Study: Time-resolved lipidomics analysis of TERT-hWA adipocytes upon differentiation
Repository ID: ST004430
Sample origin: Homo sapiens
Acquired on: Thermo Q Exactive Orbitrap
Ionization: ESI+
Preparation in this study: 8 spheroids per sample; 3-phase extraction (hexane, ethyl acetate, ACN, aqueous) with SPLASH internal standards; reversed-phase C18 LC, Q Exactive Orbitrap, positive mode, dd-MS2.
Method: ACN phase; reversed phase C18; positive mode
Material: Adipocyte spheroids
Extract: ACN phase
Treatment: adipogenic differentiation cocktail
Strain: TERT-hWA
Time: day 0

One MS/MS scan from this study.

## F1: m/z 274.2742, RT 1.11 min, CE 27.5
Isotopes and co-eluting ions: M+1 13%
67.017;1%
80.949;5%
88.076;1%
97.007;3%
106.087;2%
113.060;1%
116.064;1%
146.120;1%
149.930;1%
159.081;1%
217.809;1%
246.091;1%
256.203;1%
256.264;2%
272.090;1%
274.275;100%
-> The ion is C16H36NO2+. A better scan would help confirm this.
